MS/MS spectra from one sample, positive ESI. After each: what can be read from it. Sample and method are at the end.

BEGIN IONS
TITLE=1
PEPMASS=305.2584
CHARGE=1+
70.066 7 C4H8N+
107.086 4 C8H11+
112.076 3 C6H10NO+
133.101 3
147.117 4
148.112 4 C10H14N+
174.127 3 C12H16N+
189.164 13 C14H21+
192.138 58 C12H18NO+
193.142 9
206.190 3 C14H24N+ loss of C5H9NO
220.094 4
229.195 4 C17H25+ loss of C2H8N2O
246.221 31 C17H28N+ loss of C2H5NO
247.225 6
262.105 20
263.108 3
305.258 100 C19H33N2O+ precursor
END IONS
Ion formula probably C19H33N2O+. Eluted at 3.0 min.

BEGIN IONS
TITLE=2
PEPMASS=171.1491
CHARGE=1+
55.055 18 C4H7+
57.034 100 C3H5O+
72.045 88 C3H6NO+ loss of C6H13N
83.086 26 C6H11+ loss of C3H8N2O
89.071 100 C3H9N2O+ loss of C6H10
89.940 12
90.904 18
130.967 13
131.085 27
131.930 22
132.065 18
132.080 18
145.101 11
146.081 49
148.977 29
149.940 36
150.014 11
171.149 80 C9H19N2O+ precursor
END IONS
Ion C9H19N2O+, likely [M+H]+ of C9H18N2O; structure open. Eluted at 3.0 min.

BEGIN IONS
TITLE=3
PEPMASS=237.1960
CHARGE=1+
60.045 7 C2H6NO+
69.070 3
70.066 5 C4H8N+
81.070 5 C6H9+
89.060 6
93.070 6 C7H9+
94.066 3
95.086 5 C7H11+
105.070 5 C8H9+
107.086 6 C8H11+
119.086 5 C9H11+
121.101 19
133.101 5
136.112 11 C9H14N+
161.132 5
178.159 100 C12H20N+ loss of C2H5NO
179.162 13
237.196 32 C14H25N2O+ precursor
END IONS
Ion formula probably C14H25N2O+. This scan alone may not settle the call. Eluted at 2.9 min.

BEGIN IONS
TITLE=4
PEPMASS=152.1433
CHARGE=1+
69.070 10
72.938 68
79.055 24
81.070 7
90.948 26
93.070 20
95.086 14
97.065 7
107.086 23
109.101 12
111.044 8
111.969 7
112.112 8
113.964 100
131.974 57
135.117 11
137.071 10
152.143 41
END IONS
Ion formula probably C10H18N+. Much of the strong signal is not assigned to this ion. Eluted at 2.9 min.

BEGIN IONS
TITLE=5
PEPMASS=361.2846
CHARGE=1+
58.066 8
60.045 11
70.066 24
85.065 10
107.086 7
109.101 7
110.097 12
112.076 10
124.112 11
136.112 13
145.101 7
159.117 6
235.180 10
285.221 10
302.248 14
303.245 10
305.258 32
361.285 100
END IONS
Small ions: 136.112 C9H14N+, 124.112 C8H14N+, 112.076 C6H10NO+, 110.097 C7H12N+, 109.101 C8H13+, 107.086 C8H11+, 85.065 C5H9O+. Eluted at 2.9 min.

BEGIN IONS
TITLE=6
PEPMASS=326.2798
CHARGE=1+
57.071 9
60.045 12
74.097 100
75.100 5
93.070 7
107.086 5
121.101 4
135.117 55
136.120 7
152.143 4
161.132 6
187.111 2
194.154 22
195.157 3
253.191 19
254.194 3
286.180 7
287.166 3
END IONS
Small ions: 93.070 C7H9+. Eluted at 2.9 min.

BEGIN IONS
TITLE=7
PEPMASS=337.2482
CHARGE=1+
60.045 10 C2H6NO+
74.097 20 C4H12N+
93.070 5 C7H9+
99.068 6
107.086 4
116.071 100 C5H10NO2+
117.074 5
119.085 4 C9H11+
121.101 4
136.112 5 C9H14N+
145.101 4
158.081 19 C7H12NO3+
159.117 5
180.175 6 C12H22N+
201.164 5 C15H21+
244.206 10 C17H26N+ loss of C2H7NO3
303.242 13
337.251 7 C19H33N2O3+ precursor
END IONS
Ion formula probably C19H33N2O3+. This ion alone may not settle the call. Eluted at 3.0 min.

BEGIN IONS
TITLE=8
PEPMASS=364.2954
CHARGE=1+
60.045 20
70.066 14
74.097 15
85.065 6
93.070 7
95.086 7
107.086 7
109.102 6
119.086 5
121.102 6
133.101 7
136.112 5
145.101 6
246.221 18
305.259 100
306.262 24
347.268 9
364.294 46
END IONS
Ranked ion formulas (unconfirmed): C21H38N3O2+ (49% of fragment height). If right, neutral C21H37N3O2, [M+H]+. Under C21H38N3O2+: fragments: 305.259 C19H33N2O+, 246.221 C17H28N+, 136.112 C9H14N+, 119.086 C9H11+, 109.102 C8H13+, 107.086 C8H11+, 95.086 C7H11+, 93.070 C7H9+, 85.065 C5H9O+, 74.097 C4H12N+, 70.066 C4H8N+, 60.045 C2H6NO+. Eluted at 2.9 min.

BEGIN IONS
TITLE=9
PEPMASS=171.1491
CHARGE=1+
55.055 11 C4H7+
57.034 100 C3H5O+
72.045 81 C3H6NO+ loss of C6H13N
83.086 23 C6H11+ loss of C3H8N2O
86.061 10 C4H8NO+ loss of C5H11N
89.071 84 C3H9N2O+ loss of C6H10
89.940 11
90.904 15
105.055 10
131.086 28
131.930 16
132.066 15
132.081 16
146.081 48
148.977 23
149.940 36
159.104 10
171.149 75 C9H19N2O+ precursor
END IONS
Ion C9H19N2O+, likely [M+H]+ of C9H18N2O; structure open. Eluted at 2.9 min.

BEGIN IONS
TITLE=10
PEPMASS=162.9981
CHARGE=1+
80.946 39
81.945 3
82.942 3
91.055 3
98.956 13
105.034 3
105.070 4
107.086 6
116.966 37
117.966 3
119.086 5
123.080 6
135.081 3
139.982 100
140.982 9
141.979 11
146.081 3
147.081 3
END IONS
Reads as inorganic or metal-containing ion. Eluted at 2.9 min.

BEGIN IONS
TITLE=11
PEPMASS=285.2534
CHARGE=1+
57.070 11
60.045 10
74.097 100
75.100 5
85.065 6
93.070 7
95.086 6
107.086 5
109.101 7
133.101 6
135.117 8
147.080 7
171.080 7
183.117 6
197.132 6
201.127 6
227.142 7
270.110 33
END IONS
Small ions: 109.101 C8H13+, 107.086 C8H11+, 95.086 C7H11+, 85.065 C5H9O+, 74.097 C4H12N+. Eluted at 2.8 min.

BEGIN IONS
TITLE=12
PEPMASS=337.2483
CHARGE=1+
60.045 60 C2H6NO+
70.066 41 C4H8N+
74.097 100 C4H12N+
109.102 31 C8H13+
116.071 29 C5H10NO2+
119.086 27 C9H11+
121.101 34
133.101 26
145.101 43
147.117 38
159.117 29
201.164 59 C15H21+
203.180 49 C15H23+
218.145 33
243.210 34 C18H27+ loss of CH6N2O3
278.212 30 C17H28NO2+ loss of C2H5NO
303.243 29
337.253 30 C19H33N2O3+ precursor
END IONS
Ion formula probably C19H33N2O3+. This ion alone may not settle the call. Eluted at 2.8 min.

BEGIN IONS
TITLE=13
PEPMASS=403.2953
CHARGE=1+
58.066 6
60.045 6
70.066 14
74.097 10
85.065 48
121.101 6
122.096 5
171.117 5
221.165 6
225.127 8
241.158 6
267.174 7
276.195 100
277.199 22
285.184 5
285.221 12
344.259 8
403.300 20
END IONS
Small ions: 85.065 C5H9O+, 74.097 C4H12N+. Ranked ion formulas (unconfirmed): C24H39N2O3+ (61% of fragment height). Eluted at 3.0 min.

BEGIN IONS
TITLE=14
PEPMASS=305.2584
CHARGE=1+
70.066 6 C4H8N+
86.061 1 C4H8NO+
107.086 1 C8H11+
108.081 1 C7H10N+
112.076 2 C6H10NO+
119.086 2 C9H11+
121.101 1
133.101 2
147.117 2
149.132 2
189.164 10 C14H21+
190.168 2
192.138 3 C12H18NO+
206.190 3 C14H24N+ loss of C5H9NO
229.195 3 C17H25+ loss of C2H8N2O
246.221 22 C17H28N+ loss of C2H5NO
247.225 5
305.258 100 C19H33N2O+ precursor
END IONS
Ion formula probably C19H33N2O+. Eluted at 2.9 min.

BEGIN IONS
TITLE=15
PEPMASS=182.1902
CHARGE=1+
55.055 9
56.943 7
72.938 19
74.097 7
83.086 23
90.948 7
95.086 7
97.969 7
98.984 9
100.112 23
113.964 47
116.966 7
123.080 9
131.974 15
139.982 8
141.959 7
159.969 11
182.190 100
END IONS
Composition C12H24N+; not identified further. Eluted at 2.9 min.

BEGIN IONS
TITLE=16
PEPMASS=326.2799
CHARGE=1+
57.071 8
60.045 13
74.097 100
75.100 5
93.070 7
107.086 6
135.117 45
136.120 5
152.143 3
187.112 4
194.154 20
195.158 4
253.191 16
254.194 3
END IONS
Small ions: 107.086 C8H11+, 93.070 C7H9+. Eluted at 2.8 min.

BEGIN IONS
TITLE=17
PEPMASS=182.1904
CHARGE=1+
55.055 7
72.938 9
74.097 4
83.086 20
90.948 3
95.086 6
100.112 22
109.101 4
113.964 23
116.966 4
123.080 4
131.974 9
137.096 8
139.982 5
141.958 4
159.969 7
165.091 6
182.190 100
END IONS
Composition C12H24N+; not identified further. Eluted at 2.8 min.

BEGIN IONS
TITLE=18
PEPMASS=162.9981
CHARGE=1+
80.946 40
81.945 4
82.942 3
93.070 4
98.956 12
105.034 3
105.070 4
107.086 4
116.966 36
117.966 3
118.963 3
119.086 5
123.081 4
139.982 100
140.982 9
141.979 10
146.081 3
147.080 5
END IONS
Reads as inorganic or metal-containing ion. Eluted at 3.0 min.

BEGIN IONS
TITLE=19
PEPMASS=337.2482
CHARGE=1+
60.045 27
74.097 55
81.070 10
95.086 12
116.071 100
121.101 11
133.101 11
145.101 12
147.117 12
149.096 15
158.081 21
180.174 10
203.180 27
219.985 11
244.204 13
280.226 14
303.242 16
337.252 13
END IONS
Small ions: 158.081 C7H12NO3+, 149.096 C10H13O+, 116.071 C5H10NO2+, 95.086 C7H11+, 81.070 C6H9+, 74.097 C4H12N+. Ranked ion formulas (unconfirmed): C19H33N2O3+ (73% of fragment height). Eluted at 2.9 min.

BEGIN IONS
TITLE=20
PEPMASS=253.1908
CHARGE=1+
58.066 2
60.045 30 C2H6NO+
79.055 7 C6H7+
93.070 21 C7H9+
105.070 3
107.086 15 C8H11+
121.101 7
135.117 100
136.120 11
152.143 9 C10H18N+
161.132 5
194.154 19 C12H20NO+ loss of C2H5NO
195.157 3
253.191 6 C14H25N2O2+ precursor
END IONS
Ion formula probably C14H25N2O2+. Eluted at 3.0 min.

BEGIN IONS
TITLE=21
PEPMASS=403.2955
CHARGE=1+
58.066 15 C3H8N+
60.045 13 C2H6NO+
70.066 25 C4H8N+
74.097 32 C4H12N+
85.065 38 C5H9O+
107.086 11 C8H11+
109.101 11 C8H13+
221.164 11
251.179 19
251.212 16 C15H27N2O+
269.177 11 C18H23NO+•
276.196 100 C17H26NO2+
277.199 19
285.185 14 C19H25O2+
286.181 15 C18H24NO2+
310.216 17 C21H28NO+ loss of C3H11NO2
387.302 12
403.302 27
END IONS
Ion formula probably C24H39N2O3+. This ion alone may not settle the call. Eluted at 2.9 min.

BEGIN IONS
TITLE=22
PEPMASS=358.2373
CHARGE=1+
60.045 21 C2H6NO+
70.066 82 C4H8N+
74.097 100 C4H12N+
85.065 62 C5H9O+
107.086 25 C8H11+
110.097 47 C7H12N+
112.076 39 C6H10NO+
124.112 50 C8H14N+
136.112 52 C9H14N+
176.143 27 C12H18N+
185.132 20
211.148 25 C16H19+
235.180 52
253.195 47 C19H25+
283.170 22 C19H23O2+ loss of C3H9NO
299.199 33
302.248 78 C20H32NO+ loss of C2O2
358.239 35 C22H32NO3+ precursor
END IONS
Ion formula probably C22H32NO3+. Eluted at 2.9 min.

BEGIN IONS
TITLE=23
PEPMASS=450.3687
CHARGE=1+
58.066 13 C3H8N+
60.045 15 C2H6NO+
70.066 32 C4H8N+
74.097 42 C4H12N+
93.070 9 C7H9+
95.086 7 C7H11+
107.085 9 C8H11+
109.102 7 C8H13+
112.076 8 C6H10NO+
133.101 9
203.179 13 C15H23+
291.177 16
373.320 17
391.331 14 C24H43N2O2+ loss of C2H5NO
392.205 7
432.359 44 C26H46N3O2+ loss of H2O
433.359 11
450.368 100 C26H48N3O3+ precursor
END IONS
Ion formula probably C26H48N3O3+. Eluted at 2.9 min.

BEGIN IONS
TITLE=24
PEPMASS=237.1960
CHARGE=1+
58.066 6 C3H8N+
60.045 9 C2H6NO+
69.071 6 C5H9+
70.066 5 C4H8N+
81.070 5 C6H9+
89.060 6
93.070 4 C7H9+
95.086 6 C7H11+
107.086 4 C8H11+
119.086 6 C9H11+
121.101 18
133.101 4
136.112 11 C9H14N+
161.133 6
163.112 4 C11H15O+ loss of C3H10N2
178.159 100 C12H20N+ loss of C2H5NO
179.162 16
237.196 32 C14H25N2O+ precursor
END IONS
Ion formula probably C14H25N2O+. Eluted at 2.8 min.

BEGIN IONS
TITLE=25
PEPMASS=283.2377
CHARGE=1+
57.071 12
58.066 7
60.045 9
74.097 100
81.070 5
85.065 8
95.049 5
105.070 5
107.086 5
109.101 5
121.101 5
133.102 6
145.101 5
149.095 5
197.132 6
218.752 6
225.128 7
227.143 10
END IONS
Small ions: 109.101 C8H13+, 105.070 C8H9+, 85.065 C5H9O+, 81.070 C6H9+. Eluted at 2.9 min.

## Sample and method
Source given for the study: environmental samples
Mass spectrometer: Q Exactive HF
Preparation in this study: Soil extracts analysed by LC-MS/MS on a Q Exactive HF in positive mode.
Setting: forest
Method: positive mode LC-MS/MS, Q Exactive HF
Material: forest soil
Data set: Tuebingen Forest Soil Meta-Metabolome
